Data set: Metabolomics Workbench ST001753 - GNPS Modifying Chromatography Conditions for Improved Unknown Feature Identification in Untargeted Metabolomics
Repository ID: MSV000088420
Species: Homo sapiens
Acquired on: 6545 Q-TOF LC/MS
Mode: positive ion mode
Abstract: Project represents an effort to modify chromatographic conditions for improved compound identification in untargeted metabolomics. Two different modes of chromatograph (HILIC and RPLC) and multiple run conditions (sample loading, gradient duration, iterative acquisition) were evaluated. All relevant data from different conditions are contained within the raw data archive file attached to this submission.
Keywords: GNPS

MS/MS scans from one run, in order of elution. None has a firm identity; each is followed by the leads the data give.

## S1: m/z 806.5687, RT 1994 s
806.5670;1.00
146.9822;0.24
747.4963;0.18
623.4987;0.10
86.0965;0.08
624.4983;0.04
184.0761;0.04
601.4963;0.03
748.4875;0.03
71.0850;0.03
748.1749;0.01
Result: Probably PC 36:3, C44H82NO8P, as [M+Na]+.
Annotated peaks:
71.0850 C5H11+
86.0965 C5H12N+
146.9822 C2H5NaO4P+
184.0761 C12H10NO+
747.4963 C41H73NaO8P+ (C3H9N lost)
748.4875 C40H72NNaO8P+ (C4H10 lost)
806.5670 C44H82NNaO8P+ precursor

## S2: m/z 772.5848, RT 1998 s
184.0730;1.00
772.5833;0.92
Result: Ion C43H83NO8P+, likely [M+H]+ of C43H82NO8P; structure open.
Annotated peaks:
184.0730 C5H15NO4P+
772.5833 C43H83NO8P+ precursor

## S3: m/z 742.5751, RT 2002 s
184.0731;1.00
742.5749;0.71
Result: Ion C42H81NO7P+, likely [M+H]+ of C42H80NO7P; structure open. Likely class: Glycerophospholipids.
Annotated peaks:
184.0731 C5H15NO4P+
742.5749 C42H81NO7P+ precursor

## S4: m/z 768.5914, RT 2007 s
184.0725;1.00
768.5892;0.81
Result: Ion C44H83NO7P+, likely [M+H]+ of C44H82NO7P; structure open.
Annotated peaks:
184.0725 C5H15NO4P+
768.5892 C44H83NO7P+ precursor

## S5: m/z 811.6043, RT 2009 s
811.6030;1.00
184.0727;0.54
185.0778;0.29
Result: Probably PC 38:4, C46H84NO8P, as [M+H]+. The selected precursor is its M+1 isotope peak.

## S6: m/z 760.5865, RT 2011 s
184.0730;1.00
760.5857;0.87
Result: Ion C42H83NO8P+, likely [M+H]+ of C42H82NO8P; structure open.
Annotated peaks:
184.0730 C5H15NO4P+
760.5857 C42H83NO8P+ precursor

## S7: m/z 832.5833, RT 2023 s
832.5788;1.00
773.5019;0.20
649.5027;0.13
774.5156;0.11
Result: Best ion formula, uncertain: C46H84NNaO8P+.

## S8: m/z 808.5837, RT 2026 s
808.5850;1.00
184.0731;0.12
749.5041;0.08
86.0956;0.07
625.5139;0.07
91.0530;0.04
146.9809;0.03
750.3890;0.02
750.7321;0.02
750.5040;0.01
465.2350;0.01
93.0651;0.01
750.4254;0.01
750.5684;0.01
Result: Fragments with one fitting formula: 86.0956 C5H12N+. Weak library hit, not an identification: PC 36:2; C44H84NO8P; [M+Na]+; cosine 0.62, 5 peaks. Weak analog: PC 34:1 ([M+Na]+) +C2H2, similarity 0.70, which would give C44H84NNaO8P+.

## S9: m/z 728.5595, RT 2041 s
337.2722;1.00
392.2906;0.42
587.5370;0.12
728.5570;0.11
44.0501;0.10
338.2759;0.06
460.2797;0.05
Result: A weak lead: PE O-36:3, C41H78NO7P, [M+H]+.
Annotated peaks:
44.0501 C2H6N+
337.2722 C21H37O3+
392.2906 C20H43NO4P+
460.2797 C23H43NO6P+
587.5370 C39H71O3+
728.5570 C41H79NO7P+ precursor

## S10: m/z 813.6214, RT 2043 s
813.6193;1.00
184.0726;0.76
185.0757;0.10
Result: Lipid PC 38:3 (C46H86NO8P, [M+H]+); chains and positions are not fixed. The selected precursor is its M+1 isotope peak.

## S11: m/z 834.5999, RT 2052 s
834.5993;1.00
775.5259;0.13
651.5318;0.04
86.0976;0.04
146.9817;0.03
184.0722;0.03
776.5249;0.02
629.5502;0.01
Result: Best ion formula, uncertain: C46H86NNaO8P+.
Annotated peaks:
146.9817 C2H5NaO4P+
775.5259 C43H77NaO8P+ (C3H9N lost)
834.5993 C46H86NNaO8P+ precursor

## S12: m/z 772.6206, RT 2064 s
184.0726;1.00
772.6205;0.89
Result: Lipid PC O-36:2 (C44H86NO7P, [M+H]+); chains and positions are not fixed. A better scan would help confirm this.
Annotated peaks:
184.0726 C5H15NO4P+
772.6205 C44H87NO7P+ precursor

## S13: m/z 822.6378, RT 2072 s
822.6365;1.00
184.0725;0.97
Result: Ion C48H89NO7P+, likely [M+H]+ of C48H88NO7P; structure open.
Annotated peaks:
184.0725 C5H15NO4P+
822.6365 C48H89NO7P+ precursor

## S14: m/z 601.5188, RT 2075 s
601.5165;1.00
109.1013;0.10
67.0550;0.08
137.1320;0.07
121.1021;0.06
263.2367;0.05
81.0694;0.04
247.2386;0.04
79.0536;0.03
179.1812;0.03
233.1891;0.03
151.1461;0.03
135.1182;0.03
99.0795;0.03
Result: Best ion formula, uncertain: C39H69O4+.
Annotated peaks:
67.0550 C5H7+
79.0536 C6H7+
81.0694 C6H9+
99.0795 C6H11O+
109.1013 C8H13+
137.1320 C10H17+
233.1891 C16H25O+
263.2367 C18H31O+
601.5165 C39H69O4+ precursor

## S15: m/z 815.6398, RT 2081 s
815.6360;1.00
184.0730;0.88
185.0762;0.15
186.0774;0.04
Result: Best ion formula, uncertain: C47H89N2NaO5P+. Another ion of the same compound would help confirm this.

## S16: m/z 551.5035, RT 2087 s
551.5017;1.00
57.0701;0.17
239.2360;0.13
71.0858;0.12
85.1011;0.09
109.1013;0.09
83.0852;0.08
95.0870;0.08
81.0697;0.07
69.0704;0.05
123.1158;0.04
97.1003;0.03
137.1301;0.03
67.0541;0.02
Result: Best ion formula, uncertain: C35H67O4+.
Annotated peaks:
57.0701 C4H9+
67.0541 C5H7+
69.0704 C5H9+
71.0858 C5H11+
81.0697 C6H9+
83.0852 C6H11+
85.1011 C6H13+
97.1003 C7H13+
109.1013 C8H13+
123.1158 C9H15+
239.2360 C16H31O+
551.5017 C35H67O4+ precursor

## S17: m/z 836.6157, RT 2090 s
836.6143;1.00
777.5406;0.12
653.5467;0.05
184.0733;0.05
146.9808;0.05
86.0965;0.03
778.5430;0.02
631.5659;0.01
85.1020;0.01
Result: Best ion formula, uncertain: C46H88NNaO8P+. Likely class: Glycerophospholipids.
Annotated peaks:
85.1020 C6H13+
86.0965 C5H12N+
146.9808 C2H5NaO4P+
777.5406 C43H79NaO8P+ (C3H9N lost)
836.6143 C46H88NNaO8P+ precursor

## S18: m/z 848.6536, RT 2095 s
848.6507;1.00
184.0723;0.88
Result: Ion C50H91NO7P+, likely [M+H]+ of C50H90NO7P; structure open.
Annotated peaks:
184.0723 C5H15NO4P+
848.6507 C50H91NO7P+ precursor

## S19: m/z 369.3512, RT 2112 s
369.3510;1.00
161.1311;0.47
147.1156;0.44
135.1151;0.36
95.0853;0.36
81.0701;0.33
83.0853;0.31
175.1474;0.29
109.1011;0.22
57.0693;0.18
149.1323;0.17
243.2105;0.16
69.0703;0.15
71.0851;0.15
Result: [M+H-2H2O]+ of C27H48O2; a weak lead is 5-beta-cholestan-3-beta,6-beta-diol, CC(C)CCCC(C)C1CCC2C3CC(O)C4CC(O)CCC4(C)C3CCC12C or something close to it.
Annotated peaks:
57.0693 C4H9+
69.0703 C5H9+
71.0851 C5H11+
81.0701 C6H9+
83.0853 C6H11+
95.0853 C7H11+
109.1011 C8H13+
147.1156 C11H15+
149.1323 C11H17+
161.1311 C12H17+
175.1474 C13H19+
243.2105 C18H27+
369.3510 C27H45+ precursor
Chance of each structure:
Cholesterol, CC(C)CCCC(C)C1CCC2C3CC=C4CC(O)CCC4(C)C3CCC12C as [M+H-H2O]+ 30%
5-beta-cholestan-3-beta,6-beta-diol, CC(C)CCCC(C)C1CCC2C3CC(O)C4CC(O)CCC4(C)C3CCC12C as [M+H-2H2O]+ 5%
something else 65%

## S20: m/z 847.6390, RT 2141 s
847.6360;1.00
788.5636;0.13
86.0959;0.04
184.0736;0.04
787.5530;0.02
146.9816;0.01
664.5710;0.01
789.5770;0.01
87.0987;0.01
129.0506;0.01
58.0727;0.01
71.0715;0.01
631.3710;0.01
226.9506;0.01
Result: Probably PC O-40:4, C48H90NO7P, as [M+Na]+. The selected precursor is its M+1 isotope peak.

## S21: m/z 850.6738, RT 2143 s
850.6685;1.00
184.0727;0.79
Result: Ion C50H93NO7P+, likely [M+H]+ of C50H92NO7P; structure open.
Annotated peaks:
184.0727 C5H15NO4P+
850.6685 C50H93NO7P+ precursor

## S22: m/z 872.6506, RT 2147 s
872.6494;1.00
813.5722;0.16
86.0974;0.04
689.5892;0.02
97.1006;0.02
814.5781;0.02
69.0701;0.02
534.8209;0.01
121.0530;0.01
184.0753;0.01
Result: Probably PC O-42:5, C50H92NO7P, as [M+Na]+. Another ion of the same compound would help confirm this.
Annotated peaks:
69.0701 C5H9+
97.1006 C7H13+
184.0753 C12H10NO+
689.5892 C47H77O3+
813.5722 C47H83NaO7P+ (C3H9N lost)
872.6494 C50H92NNaO7P+ precursor

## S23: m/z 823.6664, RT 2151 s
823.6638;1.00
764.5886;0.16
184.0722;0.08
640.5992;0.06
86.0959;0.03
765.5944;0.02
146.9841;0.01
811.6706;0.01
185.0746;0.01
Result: Ion C46H93N2NaO6P+, likely [M+Na]+ of C46H93N2O6P; structure open.
Annotated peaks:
86.0959 C5H12N+
146.9841 C4H4O4P+
764.5886 C43H84NNaO6P+ (C3H9N lost)
823.6638 C46H93N2NaO6P+ precursor

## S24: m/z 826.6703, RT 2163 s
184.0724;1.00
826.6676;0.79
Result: Ion C48H93NO7P+, likely [M+H]+ of C48H92NO7P; structure open. Likely class: Glycerophospholipids.
Annotated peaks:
184.0724 C5H15NO4P+
826.6676 C48H93NO7P+ precursor

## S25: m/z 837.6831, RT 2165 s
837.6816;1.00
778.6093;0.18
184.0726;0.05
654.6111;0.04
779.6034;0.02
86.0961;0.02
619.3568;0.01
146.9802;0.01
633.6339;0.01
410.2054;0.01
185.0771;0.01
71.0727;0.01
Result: Ion C47H95N2NaO6P+, likely [M+Na]+ of C47H95N2O6P; structure open. Likely class: Sphingolipids.
Annotated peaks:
86.0961 C5H12N+
778.6093 C44H86NNaO6P+ (C3H9N lost)
779.6034 C43H85N2NaO6P+ (C4H10 lost)
837.6816 C47H95N2NaO6P+ precursor

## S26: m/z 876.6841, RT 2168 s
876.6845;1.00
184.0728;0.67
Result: Ion C52H95NO7P+, likely [M+H]+ of C52H94NO7P; structure open.
Annotated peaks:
184.0728 C5H15NO4P+
876.6845 C52H95NO7P+ precursor

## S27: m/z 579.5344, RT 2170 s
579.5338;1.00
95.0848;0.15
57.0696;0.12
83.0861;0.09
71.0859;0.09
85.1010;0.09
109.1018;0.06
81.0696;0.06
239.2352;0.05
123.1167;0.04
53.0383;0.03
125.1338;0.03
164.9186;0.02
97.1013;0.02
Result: Ion C37H71O4+, likely [M+H-H2O]+ of C37H72O5; structure open.
Annotated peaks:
53.0383 C4H5+
57.0696 C4H9+
71.0859 C5H11+
81.0696 C6H9+
83.0861 C6H11+
85.1010 C6H13+
95.0848 C7H11+
97.1013 C7H13+
109.1018 C8H13+
123.1167 C9H15+
239.2352 C16H31O+
579.5338 C37H71O4+ precursor

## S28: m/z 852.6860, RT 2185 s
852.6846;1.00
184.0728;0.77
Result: Ion C50H95NO7P+, likely [M+H]+ of C50H94NO7P; structure open.
Annotated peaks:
184.0728 C5H15NO4P+
852.6846 C50H95NO7P+ precursor

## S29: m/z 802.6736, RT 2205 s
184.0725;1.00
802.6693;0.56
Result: Probably PC O-38:1, C46H92NO7P, as [M+H]+.
Annotated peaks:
184.0725 C5H15NO4P+
802.6693 C46H93NO7P+ precursor
